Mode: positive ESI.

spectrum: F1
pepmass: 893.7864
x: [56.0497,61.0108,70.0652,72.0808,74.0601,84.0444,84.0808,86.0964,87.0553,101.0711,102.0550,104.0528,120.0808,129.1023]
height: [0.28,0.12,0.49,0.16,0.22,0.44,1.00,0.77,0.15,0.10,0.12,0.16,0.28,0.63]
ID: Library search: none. No confident formula. Fragments with one fitting formula: 102.0550 C4H8NO2+, 101.0711 C4H9N2O+, 87.0553 C3H7N2O+, 86.0964 C5H12N+, 84.0808 C5H10N+, 84.0444 C4H6NO+, 74.0601 C3H8NO+, 72.0808 C4H10N+, 70.0652 C4H8N+, 56.0497 C3H6N+. Often a marker: 86.0964 (leucine or isoleucine immonium), 84.0808 (lysine or pipecolate immonium), 84.0444 (glutamate or glutamine fragment); isomers are possible. Observed at 371 s.

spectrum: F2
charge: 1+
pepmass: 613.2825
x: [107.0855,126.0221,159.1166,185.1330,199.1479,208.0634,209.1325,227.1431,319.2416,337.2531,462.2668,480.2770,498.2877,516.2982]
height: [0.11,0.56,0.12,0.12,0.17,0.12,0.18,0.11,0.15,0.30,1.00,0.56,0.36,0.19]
ion: ["C8H11+","C2H8NO3S+","C12H15+","C14H17+","C15H19+","C7H14NO4S+",null,"C16H19O+",null,null,null,null,null,"C26H46NO7S+ (loss of H3NO3S)"]
ID: Tentatively 3-Sulfocholyltaurine, CC(CCC(=O)NCCS(=O)(=O)O)C1CCC2C3C(O)CC4CC(OS(=O)(=O)O)CCC4(C)C3CC(O)C12C or a related isomer (C26H45NO10S2, [M+NH4]+). Class: Steroids and steroid derivatives. Observed at 371 s.
Possible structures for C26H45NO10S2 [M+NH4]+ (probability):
  3-Sulfocholyltaurine, CC(CCC(=O)NCCS(=O)(=O)O)C1CCC2C3C(O)CC4CC(OS(=O)(=O)O)CCC4(C)C3CC(O)C12C 0.26
  CC(CCC(=O)NCCS(=O)(=O)O)C1CCC2C3C(OS(=O)(=O)O)CC4CC(O)CCC4(C)C3CC(O)C12C 0.16
  something else 0.58

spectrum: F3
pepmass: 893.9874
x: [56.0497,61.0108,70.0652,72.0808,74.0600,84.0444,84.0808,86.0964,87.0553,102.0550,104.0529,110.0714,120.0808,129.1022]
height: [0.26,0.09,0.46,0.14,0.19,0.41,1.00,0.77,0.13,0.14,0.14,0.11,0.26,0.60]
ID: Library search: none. No confident formula. Fragments with one fitting formula: 110.0714 C5H8N3+, 102.0550 C4H8NO2+, 87.0553 C3H7N2O+, 86.0964 C5H12N+, 84.0808 C5H10N+, 84.0444 C4H6NO+, 74.0600 C3H8NO+, 72.0808 C4H10N+, 70.0652 C4H8N+, 56.0497 C3H6N+. Often a marker: 86.0964 (leucine or isoleucine immonium), 84.0808 (lysine or pipecolate immonium), 84.0444 (glutamate or glutamine fragment); isomers are possible. Observed at 371 s.

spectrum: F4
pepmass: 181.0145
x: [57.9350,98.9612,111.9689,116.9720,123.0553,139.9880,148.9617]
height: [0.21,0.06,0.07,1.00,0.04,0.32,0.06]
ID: Reads as inorganic or metal-containing ion. Observed at 371 s.

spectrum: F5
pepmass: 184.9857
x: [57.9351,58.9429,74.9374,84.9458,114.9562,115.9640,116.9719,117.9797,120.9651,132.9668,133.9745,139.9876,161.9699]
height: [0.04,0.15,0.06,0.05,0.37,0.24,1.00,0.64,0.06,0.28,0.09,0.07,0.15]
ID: Reads as inorganic or metal-containing ion. Observed at 371 s.

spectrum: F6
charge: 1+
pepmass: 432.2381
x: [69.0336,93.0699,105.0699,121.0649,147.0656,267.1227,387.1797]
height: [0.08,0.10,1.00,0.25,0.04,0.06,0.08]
ion: ["C4H5O+","C7H9+","C8H9+","C8H9O+","C6H11O4+","C14H19O5+ (loss of C10H15NO)","C22H27O6+ (loss of C2H7N)"]
ID: Tentative composition C24H34NO6+. Observed at 372 s.

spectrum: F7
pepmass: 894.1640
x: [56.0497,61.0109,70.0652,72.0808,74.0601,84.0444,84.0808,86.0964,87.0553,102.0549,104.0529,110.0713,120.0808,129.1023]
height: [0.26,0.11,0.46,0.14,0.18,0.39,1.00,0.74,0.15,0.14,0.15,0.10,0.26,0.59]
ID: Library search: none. No confident formula. Fragments with one fitting formula: 110.0713 C5H8N3+, 102.0549 C4H8NO2+, 87.0553 C3H7N2O+, 86.0964 C5H12N+, 84.0808 C5H10N+, 84.0444 C4H6NO+, 74.0601 C3H8NO+, 72.0808 C4H10N+, 70.0652 C4H8N+, 56.0497 C3H6N+. Often a marker: 86.0964 (leucine or isoleucine immonium), 84.0808 (lysine or pipecolate immonium), 84.0444 (glutamate or glutamine fragment); isomers are possible. Observed at 373 s.

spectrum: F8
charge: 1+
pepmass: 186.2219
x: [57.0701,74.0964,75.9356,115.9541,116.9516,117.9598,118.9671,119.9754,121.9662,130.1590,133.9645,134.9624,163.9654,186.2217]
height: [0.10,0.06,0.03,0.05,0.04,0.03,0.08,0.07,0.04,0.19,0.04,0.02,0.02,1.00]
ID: Ion formula C12H28N+; adduct and structure open. Observed at 373 s.

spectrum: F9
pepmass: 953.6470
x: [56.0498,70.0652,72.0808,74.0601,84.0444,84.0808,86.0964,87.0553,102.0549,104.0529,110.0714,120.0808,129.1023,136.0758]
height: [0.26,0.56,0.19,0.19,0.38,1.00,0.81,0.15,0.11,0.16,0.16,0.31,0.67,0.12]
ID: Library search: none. No confident formula. Fragments with one fitting formula: 110.0714 C5H8N3+, 102.0549 C4H8NO2+, 87.0553 C3H7N2O+, 86.0964 C5H12N+, 84.0808 C5H10N+, 84.0444 C4H6NO+, 74.0601 C3H8NO+, 72.0808 C4H10N+, 70.0652 C4H8N+, 56.0498 C3H6N+. Often a marker: 110.0714 (histidine immonium), 86.0964 (leucine or isoleucine immonium), 84.0808 (lysine or pipecolate immonium); isomers are possible. Observed at 373 s.

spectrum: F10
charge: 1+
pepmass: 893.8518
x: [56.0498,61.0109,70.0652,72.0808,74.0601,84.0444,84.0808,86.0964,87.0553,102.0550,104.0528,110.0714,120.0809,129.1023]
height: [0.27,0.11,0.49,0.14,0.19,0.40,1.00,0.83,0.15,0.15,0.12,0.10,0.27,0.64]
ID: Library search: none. No confident formula. Fragments with one fitting formula: 110.0714 C5H8N3+, 102.0550 C4H8NO2+, 87.0553 C3H7N2O+, 86.0964 C5H12N+, 84.0808 C5H10N+, 84.0444 C4H6NO+, 74.0601 C3H8NO+, 72.0808 C4H10N+, 70.0652 C4H8N+, 56.0498 C3H6N+. Often a marker: 86.0964 (leucine or isoleucine immonium), 84.0808 (lysine or pipecolate immonium), 84.0444 (glutamate or glutamine fragment); isomers are possible. Observed at 373 s.

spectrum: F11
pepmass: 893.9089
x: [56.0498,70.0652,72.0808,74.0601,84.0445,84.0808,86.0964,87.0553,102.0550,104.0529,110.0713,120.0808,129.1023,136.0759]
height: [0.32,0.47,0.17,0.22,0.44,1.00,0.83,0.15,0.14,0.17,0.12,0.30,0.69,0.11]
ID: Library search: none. No confident formula. Fragments with one fitting formula: 110.0713 C5H8N3+, 102.0550 C4H8NO2+, 87.0553 C3H7N2O+, 86.0964 C5H12N+, 84.0808 C5H10N+, 84.0445 C4H6NO+, 74.0601 C3H8NO+, 72.0808 C4H10N+, 70.0652 C4H8N+, 56.0498 C3H6N+. Often a marker: 86.0964 (leucine or isoleucine immonium), 84.0808 (lysine or pipecolate immonium), 84.0445 (glutamate or glutamine fragment); isomers are possible. Observed at 374 s.

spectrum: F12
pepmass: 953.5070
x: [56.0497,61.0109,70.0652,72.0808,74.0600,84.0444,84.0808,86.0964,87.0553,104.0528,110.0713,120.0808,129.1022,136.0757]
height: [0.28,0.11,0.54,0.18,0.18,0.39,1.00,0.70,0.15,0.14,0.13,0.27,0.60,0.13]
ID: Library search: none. No confident formula. Fragments with one fitting formula: 110.0713 C5H8N3+, 87.0553 C3H7N2O+, 86.0964 C5H12N+, 84.0808 C5H10N+, 84.0444 C4H6NO+, 74.0600 C3H8NO+, 72.0808 C4H10N+, 70.0652 C4H8N+, 56.0497 C3H6N+. Often a marker: 86.0964 (leucine or isoleucine immonium), 84.0808 (lysine or pipecolate immonium), 84.0444 (glutamate or glutamine fragment); isomers are possible. Observed at 374 s.

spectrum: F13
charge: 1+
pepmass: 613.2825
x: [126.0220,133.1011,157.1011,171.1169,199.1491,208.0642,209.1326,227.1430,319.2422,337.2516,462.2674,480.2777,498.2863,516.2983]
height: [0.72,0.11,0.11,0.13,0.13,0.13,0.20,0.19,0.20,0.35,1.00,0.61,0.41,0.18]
ion: ["C2H8NO3S+","C10H13+","C12H13+","C13H15+","C15H19+","C7H14NO4S+",null,"C16H19O+",null,null,null,null,null,"C26H46NO7S+ (loss of H3NO3S)"]
ID: Ion formula C26H49N2O10S2+; adduct and structure open. Class: Steroids and steroid derivatives. Observed at 374 s.

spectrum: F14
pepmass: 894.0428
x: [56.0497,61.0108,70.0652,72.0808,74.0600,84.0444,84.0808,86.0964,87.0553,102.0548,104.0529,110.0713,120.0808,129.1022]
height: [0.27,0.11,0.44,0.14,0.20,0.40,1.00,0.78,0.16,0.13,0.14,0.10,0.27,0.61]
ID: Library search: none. No confident formula. Fragments with one fitting formula: 110.0713 C5H8N3+, 102.0548 C4H8NO2+, 87.0553 C3H7N2O+, 86.0964 C5H12N+, 84.0808 C5H10N+, 84.0444 C4H6NO+, 74.0600 C3H8NO+, 72.0808 C4H10N+, 70.0652 C4H8N+, 56.0497 C3H6N+. Often a marker: 86.0964 (leucine or isoleucine immonium), 84.0808 (lysine or pipecolate immonium), 84.0444 (glutamate or glutamine fragment); isomers are possible. Observed at 375 s.

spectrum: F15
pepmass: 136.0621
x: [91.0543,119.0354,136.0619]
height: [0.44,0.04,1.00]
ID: Ion formula C5H6N5+; adduct and structure open. Observed at 375 s.

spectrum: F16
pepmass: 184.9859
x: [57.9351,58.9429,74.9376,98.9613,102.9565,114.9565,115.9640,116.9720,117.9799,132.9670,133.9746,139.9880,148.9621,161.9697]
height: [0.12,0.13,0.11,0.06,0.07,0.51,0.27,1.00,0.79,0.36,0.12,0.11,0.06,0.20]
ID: Reads as inorganic or metal-containing ion. Observed at 375 s.

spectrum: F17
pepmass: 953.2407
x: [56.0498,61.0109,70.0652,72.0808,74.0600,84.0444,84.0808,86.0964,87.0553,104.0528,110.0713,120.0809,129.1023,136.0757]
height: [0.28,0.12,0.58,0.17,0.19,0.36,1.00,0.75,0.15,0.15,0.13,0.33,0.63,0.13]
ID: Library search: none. No confident formula. Fragments with one fitting formula: 110.0713 C5H8N3+, 87.0553 C3H7N2O+, 86.0964 C5H12N+, 84.0808 C5H10N+, 84.0444 C4H6NO+, 74.0600 C3H8NO+, 72.0808 C4H10N+, 70.0652 C4H8N+, 56.0498 C3H6N+. Often a marker: 86.0964 (leucine or isoleucine immonium), 84.0808 (lysine or pipecolate immonium), 84.0444 (glutamate or glutamine fragment); isomers are possible. Observed at 375 s.

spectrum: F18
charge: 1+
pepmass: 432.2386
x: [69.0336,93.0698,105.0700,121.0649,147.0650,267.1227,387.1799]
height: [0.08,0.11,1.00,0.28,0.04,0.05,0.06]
ion: ["C4H5O+","C7H9+","C8H9+","C8H9O+","C6H11O4+","C14H19O5+ (loss of C10H15NO)","C22H27O6+ (loss of C2H7N)"]
ID: Tentative composition C24H34NO6+. Observed at 376 s.

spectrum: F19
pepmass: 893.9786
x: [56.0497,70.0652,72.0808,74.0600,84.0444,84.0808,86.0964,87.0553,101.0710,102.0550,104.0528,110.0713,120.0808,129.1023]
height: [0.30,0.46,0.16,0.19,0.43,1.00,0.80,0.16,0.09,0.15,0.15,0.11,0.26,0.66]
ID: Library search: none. No confident formula. Fragments with one fitting formula: 110.0713 C5H8N3+, 102.0550 C4H8NO2+, 101.0710 C4H9N2O+, 87.0553 C3H7N2O+, 86.0964 C5H12N+, 84.0808 C5H10N+, 84.0444 C4H6NO+, 74.0600 C3H8NO+, 72.0808 C4H10N+, 70.0652 C4H8N+, 56.0497 C3H6N+. Often a marker: 86.0964 (leucine or isoleucine immonium), 84.0808 (lysine or pipecolate immonium), 84.0444 (glutamate or glutamine fragment); isomers are possible. Observed at 376 s.

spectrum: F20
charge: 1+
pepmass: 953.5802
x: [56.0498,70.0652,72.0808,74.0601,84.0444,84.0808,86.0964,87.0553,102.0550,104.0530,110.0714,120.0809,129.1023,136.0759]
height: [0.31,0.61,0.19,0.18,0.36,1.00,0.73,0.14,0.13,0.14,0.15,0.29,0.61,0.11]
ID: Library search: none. No confident formula. Fragments with one fitting formula: 110.0714 C5H8N3+, 102.0550 C4H8NO2+, 87.0553 C3H7N2O+, 86.0964 C5H12N+, 84.0808 C5H10N+, 84.0444 C4H6NO+, 74.0601 C3H8NO+, 72.0808 C4H10N+, 70.0652 C4H8N+, 56.0498 C3H6N+. Often a marker: 86.0964 (leucine or isoleucine immonium), 84.0808 (lysine or pipecolate immonium), 84.0444 (glutamate or glutamine fragment); isomers are possible. Observed at 377 s.

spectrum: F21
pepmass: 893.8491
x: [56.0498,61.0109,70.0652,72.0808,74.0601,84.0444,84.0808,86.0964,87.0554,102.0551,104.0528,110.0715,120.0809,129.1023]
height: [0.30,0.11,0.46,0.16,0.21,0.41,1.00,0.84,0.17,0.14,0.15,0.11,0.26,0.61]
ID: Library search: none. No confident formula. Fragments with one fitting formula: 102.0551 C4H8NO2+, 87.0554 C3H7N2O+, 86.0964 C5H12N+, 84.0808 C5H10N+, 84.0444 C4H6NO+, 74.0601 C3H8NO+, 72.0808 C4H10N+, 70.0652 C4H8N+, 56.0498 C3H6N+. Often a marker: 86.0964 (leucine or isoleucine immonium), 84.0808 (lysine or pipecolate immonium), 84.0444 (glutamate or glutamine fragment); isomers are possible. Observed at 377 s.

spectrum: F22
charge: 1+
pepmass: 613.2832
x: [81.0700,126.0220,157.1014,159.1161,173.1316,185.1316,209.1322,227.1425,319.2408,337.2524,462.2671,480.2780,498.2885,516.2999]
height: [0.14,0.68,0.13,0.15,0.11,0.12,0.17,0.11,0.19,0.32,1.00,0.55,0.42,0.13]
ion: ["C6H9+","C2H8NO3S+","C12H13+","C12H15+",null,null,null,"C16H19O+",null,null,null,null,null,"C26H46NO7S+ (loss of H3NO3S)"]
ID: Tentatively 3-Sulfocholyltaurine, CC(CCC(=O)NCCS(=O)(=O)O)C1CCC2C3C(O)CC4CC(OS(=O)(=O)O)CCC4(C)C3CC(O)C12C or a related isomer (C26H45NO10S2, [M+NH4]+). Class: Steroids and steroid derivatives. Observed at 378 s.
Possible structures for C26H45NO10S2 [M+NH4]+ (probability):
  3-Sulfocholyltaurine, CC(CCC(=O)NCCS(=O)(=O)O)C1CCC2C3C(O)CC4CC(OS(=O)(=O)O)CCC4(C)C3CC(O)C12C 0.26
  CC(CCC(=O)NCCS(=O)(=O)O)C1CCC2C3C(OS(=O)(=O)O)CC4CC(O)CCC4(C)C3CC(O)C12C 0.16
  something else 0.58

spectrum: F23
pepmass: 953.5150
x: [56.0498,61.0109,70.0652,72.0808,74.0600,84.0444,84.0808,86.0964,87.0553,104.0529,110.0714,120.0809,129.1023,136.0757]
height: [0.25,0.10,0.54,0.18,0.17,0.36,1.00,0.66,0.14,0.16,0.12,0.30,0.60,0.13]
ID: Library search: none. No confident formula. Fragments with one fitting formula: 87.0553 C3H7N2O+, 86.0964 C5H12N+, 84.0808 C5H10N+, 84.0444 C4H6NO+, 74.0600 C3H8NO+, 72.0808 C4H10N+, 70.0652 C4H8N+, 56.0498 C3H6N+. Often a marker: 86.0964 (leucine or isoleucine immonium), 84.0808 (lysine or pipecolate immonium), 84.0444 (glutamate or glutamine fragment); isomers are possible. Observed at 378 s.

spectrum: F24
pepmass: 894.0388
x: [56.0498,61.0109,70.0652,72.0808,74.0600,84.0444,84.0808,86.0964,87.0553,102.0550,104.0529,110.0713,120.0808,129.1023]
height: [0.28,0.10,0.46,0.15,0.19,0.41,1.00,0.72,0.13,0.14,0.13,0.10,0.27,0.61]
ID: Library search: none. No confident formula. Fragments with one fitting formula: 110.0713 C5H8N3+, 102.0550 C4H8NO2+, 87.0553 C3H7N2O+, 86.0964 C5H12N+, 84.0808 C5H10N+, 84.0444 C4H6NO+, 74.0600 C3H8NO+, 72.0808 C4H10N+, 70.0652 C4H8N+, 56.0498 C3H6N+. Often a marker: 86.0964 (leucine or isoleucine immonium), 84.0808 (lysine or pipecolate immonium), 84.0444 (glutamate or glutamine fragment); isomers are possible. Observed at 378 s.

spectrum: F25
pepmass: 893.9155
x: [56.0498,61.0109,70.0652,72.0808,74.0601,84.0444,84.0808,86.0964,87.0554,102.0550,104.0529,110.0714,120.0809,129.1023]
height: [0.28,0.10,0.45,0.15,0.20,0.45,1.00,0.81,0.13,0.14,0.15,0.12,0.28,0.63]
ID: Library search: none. No confident formula. Fragments with one fitting formula: 102.0550 C4H8NO2+, 87.0554 C3H7N2O+, 86.0964 C5H12N+, 84.0808 C5H10N+, 84.0444 C4H6NO+, 74.0601 C3H8NO+, 72.0808 C4H10N+, 70.0652 C4H8N+, 56.0498 C3H6N+. Often a marker: 86.0964 (leucine or isoleucine immonium), 84.0808 (lysine or pipecolate immonium), 84.0444 (glutamate or glutamine fragment); isomers are possible. Observed at 379 s.

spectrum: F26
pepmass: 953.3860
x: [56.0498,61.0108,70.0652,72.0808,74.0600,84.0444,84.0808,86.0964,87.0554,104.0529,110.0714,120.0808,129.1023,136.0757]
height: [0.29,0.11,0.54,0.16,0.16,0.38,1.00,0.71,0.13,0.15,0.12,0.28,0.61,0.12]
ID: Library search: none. No confident formula. Fragments with one fitting formula: 87.0554 C3H7N2O+, 86.0964 C5H12N+, 84.0808 C5H10N+, 84.0444 C4H6NO+, 74.0600 C3H8NO+, 72.0808 C4H10N+, 70.0652 C4H8N+, 56.0498 C3H6N+. Often a marker: 86.0964 (leucine or isoleucine immonium), 84.0808 (lysine or pipecolate immonium), 84.0444 (glutamate or glutamine fragment); isomers are possible. Observed at 379 s.

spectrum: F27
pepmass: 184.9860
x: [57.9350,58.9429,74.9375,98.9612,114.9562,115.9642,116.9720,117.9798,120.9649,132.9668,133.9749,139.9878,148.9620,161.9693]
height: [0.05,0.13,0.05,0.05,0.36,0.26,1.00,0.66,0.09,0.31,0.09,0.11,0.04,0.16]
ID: Reads as inorganic or metal-containing ion. Observed at 379 s.

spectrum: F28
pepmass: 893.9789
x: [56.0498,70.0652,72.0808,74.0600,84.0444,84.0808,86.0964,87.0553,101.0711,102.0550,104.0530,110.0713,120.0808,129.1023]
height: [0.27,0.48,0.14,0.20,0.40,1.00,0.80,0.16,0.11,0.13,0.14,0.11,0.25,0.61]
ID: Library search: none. No confident formula. Fragments with one fitting formula: 110.0713 C5H8N3+, 102.0550 C4H8NO2+, 101.0711 C4H9N2O+, 87.0553 C3H7N2O+, 86.0964 C5H12N+, 84.0808 C5H10N+, 84.0444 C4H6NO+, 74.0600 C3H8NO+, 72.0808 C4H10N+, 70.0652 C4H8N+, 56.0498 C3H6N+. Often a marker: 86.0964 (leucine or isoleucine immonium), 84.0808 (lysine or pipecolate immonium), 84.0444 (glutamate or glutamine fragment); isomers are possible. Observed at 380 s.

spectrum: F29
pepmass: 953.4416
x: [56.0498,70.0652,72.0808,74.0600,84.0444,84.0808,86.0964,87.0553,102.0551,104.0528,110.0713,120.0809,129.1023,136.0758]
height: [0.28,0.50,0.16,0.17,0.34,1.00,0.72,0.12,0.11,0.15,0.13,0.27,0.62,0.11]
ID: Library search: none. No confident formula. Fragments with one fitting formula: 110.0713 C5H8N3+, 102.0551 C4H8NO2+, 87.0553 C3H7N2O+, 86.0964 C5H12N+, 84.0808 C5H10N+, 84.0444 C4H6NO+, 74.0600 C3H8NO+, 72.0808 C4H10N+, 70.0652 C4H8N+, 56.0498 C3H6N+. Often a marker: 86.0964 (leucine or isoleucine immonium), 84.0808 (lysine or pipecolate immonium), 84.0444 (glutamate or glutamine fragment); isomers are possible. Observed at 381 s.

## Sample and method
Species: Mus musculus
Mass spectrometer: Q Exactive
Strain: C57BL/6J
Material: feces
Method: Q Exactive
Title: Hyperglycemic Gut Antibiotic Resilience
